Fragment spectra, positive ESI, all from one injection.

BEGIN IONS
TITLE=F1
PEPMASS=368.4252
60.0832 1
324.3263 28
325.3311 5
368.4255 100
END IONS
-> Tentative composition C25H54N+. This scan alone may not settle the call. RT = 678 s

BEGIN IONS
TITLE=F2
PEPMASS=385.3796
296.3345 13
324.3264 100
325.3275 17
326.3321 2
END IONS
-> C23H49N2O2+; most likely C23H48N2O2 as [M+H]+. No structure assigned. RT = 678 s.
Possible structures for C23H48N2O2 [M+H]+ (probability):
- 31% N,N-dimethyl-3-(octadecanoylamino)propan-1-amine oxide, CCCCCCCCCCCCCCCCCC(=O)NCCC[N+](C)(C)[O-]
- 69% other
Fragment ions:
- 324.3264: C21H42NO+ (loss of C2H7NO)

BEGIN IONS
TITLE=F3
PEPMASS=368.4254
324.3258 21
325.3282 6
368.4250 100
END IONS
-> Tentative composition C25H54N+. This scan alone may not settle the call. RT = 666 s

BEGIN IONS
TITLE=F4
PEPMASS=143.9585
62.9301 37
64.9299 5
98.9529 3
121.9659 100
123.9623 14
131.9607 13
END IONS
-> Reads as inorganic or metal-containing ion. RT = 697 s

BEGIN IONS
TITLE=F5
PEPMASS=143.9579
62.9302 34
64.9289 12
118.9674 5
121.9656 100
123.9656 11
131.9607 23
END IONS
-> Reads as inorganic or metal-containing ion. RT = 680 s

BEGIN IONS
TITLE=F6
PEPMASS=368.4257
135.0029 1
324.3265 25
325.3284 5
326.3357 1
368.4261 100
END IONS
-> Tentative composition C25H54N+. This scan alone may not settle the call. RT = 696 s

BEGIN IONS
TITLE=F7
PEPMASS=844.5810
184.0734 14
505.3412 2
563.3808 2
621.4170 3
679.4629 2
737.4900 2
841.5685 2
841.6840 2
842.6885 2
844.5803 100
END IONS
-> Tentative composition C49H83NO8P+. This scan alone may not settle the call. RT = 629 s.
Fragment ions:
- 505.3412: C30H50O4P+
- 563.3808: C33H56O5P+
- 844.5803: precursor

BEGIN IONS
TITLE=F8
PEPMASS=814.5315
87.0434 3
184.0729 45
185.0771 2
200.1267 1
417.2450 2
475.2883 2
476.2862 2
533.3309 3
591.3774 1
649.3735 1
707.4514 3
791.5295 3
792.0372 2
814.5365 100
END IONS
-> Tentative composition C47H77NO8P+. This scan alone may not settle the call. RT = 635 s.
Fragment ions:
- 87.0434: C4H7O2+
- 814.5365: precursor

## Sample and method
Source given for the study: food metagenome
Instrument: maXis
Setting: solid material, frozen
Extract: ethanol-water (19:1)
Material: Mackerel_raw
Method: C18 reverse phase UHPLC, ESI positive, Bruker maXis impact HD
Dataset: GFOP - Food - Beverage - Data set 1
